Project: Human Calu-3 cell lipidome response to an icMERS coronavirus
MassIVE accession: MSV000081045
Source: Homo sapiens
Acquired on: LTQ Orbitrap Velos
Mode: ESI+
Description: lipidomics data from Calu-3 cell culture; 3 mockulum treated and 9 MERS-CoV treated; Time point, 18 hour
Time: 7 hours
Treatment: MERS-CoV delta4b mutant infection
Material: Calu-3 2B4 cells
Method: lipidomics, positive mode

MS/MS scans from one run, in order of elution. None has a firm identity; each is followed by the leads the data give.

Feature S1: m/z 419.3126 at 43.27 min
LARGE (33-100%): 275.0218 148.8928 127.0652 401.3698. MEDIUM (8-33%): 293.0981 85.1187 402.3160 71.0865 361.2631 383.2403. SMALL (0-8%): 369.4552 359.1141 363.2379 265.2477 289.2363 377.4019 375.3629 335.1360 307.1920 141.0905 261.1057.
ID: The ion is C26H43O4+. A better scan would help confirm this. Much of the strong signal is not assigned to this ion.

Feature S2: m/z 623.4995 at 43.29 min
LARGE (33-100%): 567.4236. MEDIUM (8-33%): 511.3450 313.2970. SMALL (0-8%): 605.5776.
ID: The ion is C41H67O4+. A better scan would help confirm this. Much of the strong signal is not assigned to this ion.

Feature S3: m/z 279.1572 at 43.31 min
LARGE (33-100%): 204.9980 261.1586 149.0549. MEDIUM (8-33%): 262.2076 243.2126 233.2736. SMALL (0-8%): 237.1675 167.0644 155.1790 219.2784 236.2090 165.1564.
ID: The ion is C16H23O4+. A better scan would help confirm this. Much of the strong signal is not assigned to this ion.

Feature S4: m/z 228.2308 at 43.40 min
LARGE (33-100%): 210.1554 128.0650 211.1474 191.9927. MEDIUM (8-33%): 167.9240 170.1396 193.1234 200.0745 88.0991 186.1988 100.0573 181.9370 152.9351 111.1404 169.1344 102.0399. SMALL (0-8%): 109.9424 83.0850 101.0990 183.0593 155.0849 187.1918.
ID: Best ion formula, uncertain: C14H30NO+. Much of the strong signal is not assigned to this ion.

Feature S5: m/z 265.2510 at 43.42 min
LARGE (33-100%): 265.2513 [C18H33O+ precursor] 222.9761 223.9776. MEDIUM (8-33%): 247.2413 [C18H31+ loss of H2O] 97.1007 [C7H13+] 95.0850 [C7H11+] 109.1007 [C8H13+] 135.1164 [C10H15+] 111.1163 [C8H15+] 121.1007 [C9H13+] 149.1321 [C11H17+]. SMALL (0-8%): 111.0801 [C7H11O+] 163.1478 [C12H19+] 123.1163 [C9H15+] 97.0643 [C6H9O+] 125.0957 [C8H13O+] 177.1630 [C13H21+ loss of C5H12O] 137.1324 [C10H17+] 107.0850 [C8H11+] 224.9782 151.1482 [C11H19+] 139.1113 [C9H15O+] 165.1633 [C12H21+] 93.0692 [C7H9+] 191.1787 [C14H23+ loss of C4H10O] 125.1323 [C9H17+] 153.1267 [C10H17O+] 206.9757 207.1216.
ID: The ion is C18H33O+. Confidence 1.00.

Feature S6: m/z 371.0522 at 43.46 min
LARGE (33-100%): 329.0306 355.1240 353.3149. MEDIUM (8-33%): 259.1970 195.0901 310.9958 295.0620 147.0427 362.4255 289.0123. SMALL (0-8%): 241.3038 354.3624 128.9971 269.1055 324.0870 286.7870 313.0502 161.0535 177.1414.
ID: Likely metal adduct ion. A better scan would help confirm this. Confidence 0.76.

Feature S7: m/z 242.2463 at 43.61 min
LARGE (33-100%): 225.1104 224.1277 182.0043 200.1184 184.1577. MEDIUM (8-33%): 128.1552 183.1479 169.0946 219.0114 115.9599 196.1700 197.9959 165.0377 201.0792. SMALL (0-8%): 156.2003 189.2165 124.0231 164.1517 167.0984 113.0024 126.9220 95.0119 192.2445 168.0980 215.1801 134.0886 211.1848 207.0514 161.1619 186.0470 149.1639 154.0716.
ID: Best ion formula, uncertain: C15H32NO+. Much of the strong signal is not assigned to this ion.

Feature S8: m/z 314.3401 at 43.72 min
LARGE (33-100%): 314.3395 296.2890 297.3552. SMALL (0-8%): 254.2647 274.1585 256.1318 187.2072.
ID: Best ion formula, uncertain: C20H44NO+. A better scan would help confirm this. Much of the strong signal is not assigned to this ion.

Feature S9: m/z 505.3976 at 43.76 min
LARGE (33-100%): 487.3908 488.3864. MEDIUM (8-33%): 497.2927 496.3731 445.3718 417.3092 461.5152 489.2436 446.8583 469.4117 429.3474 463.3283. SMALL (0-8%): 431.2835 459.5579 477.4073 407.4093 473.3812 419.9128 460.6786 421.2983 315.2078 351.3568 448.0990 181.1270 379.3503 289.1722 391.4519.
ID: Best ion formula, uncertain: C30H53N2O4+. A better scan would help confirm this.

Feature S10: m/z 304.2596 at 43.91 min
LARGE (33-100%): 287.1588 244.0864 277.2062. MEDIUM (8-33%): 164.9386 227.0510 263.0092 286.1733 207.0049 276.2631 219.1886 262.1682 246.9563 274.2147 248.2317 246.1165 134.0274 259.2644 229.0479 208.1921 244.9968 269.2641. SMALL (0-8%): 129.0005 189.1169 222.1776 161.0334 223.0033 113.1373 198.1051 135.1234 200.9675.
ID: The ion is C18H35NNaO+. This ion alone may not settle the call. Much of the strong signal is not assigned to this ion.

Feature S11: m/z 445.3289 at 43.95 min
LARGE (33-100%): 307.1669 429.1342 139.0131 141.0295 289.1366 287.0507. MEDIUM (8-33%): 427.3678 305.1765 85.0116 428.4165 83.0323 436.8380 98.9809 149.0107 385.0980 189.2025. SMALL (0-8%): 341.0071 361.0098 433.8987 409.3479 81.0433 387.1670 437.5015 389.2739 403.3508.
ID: Best ion formula, uncertain: C28H45O4+. A better scan would help confirm this. Much of the strong signal is not assigned to this ion.

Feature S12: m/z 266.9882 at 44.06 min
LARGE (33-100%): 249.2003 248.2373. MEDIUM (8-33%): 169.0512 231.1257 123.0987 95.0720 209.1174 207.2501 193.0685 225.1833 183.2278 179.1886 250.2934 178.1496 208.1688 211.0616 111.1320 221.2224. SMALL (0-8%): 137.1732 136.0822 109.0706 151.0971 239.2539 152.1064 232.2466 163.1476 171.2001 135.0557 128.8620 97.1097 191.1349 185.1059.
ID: Likely inorganic or metal-containing ion. A better scan would help confirm this. Confidence 0.78.

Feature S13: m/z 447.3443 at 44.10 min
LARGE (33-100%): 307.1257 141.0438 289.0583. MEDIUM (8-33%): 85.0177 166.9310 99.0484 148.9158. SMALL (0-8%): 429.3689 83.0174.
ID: Best ion formula, uncertain: C28H47O4+. A better scan would help confirm this. Much of the strong signal is not assigned to this ion.

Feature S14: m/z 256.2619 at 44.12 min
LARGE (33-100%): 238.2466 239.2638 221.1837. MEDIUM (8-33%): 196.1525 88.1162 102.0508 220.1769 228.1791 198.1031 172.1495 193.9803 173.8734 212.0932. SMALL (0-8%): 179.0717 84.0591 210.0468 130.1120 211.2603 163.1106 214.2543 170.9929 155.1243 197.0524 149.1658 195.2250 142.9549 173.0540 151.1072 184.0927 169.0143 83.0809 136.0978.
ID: Best ion formula, uncertain: C16H34NO+. Much of the strong signal is not assigned to this ion.

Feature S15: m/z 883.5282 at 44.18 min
LARGE (33-100%): 623.5750 [C43H75O2+]. MEDIUM (8-33%): 367.2657 313.2322 796.5604 865.7199. SMALL (0-8%): 797.6382 641.4646 311.2777 823.7209 874.3888 866.5595.
ID: Likely the lipid PI 38:6 (C47H79O13P, [M+H]+). A better scan would help confirm this. Confidence 0.89.

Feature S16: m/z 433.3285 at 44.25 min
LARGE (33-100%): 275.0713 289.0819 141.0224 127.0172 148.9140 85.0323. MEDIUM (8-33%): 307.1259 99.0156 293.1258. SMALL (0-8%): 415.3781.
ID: Best ion formula, uncertain: C27H45O4+. A better scan would help confirm this. Much of the strong signal is not assigned to this ion.
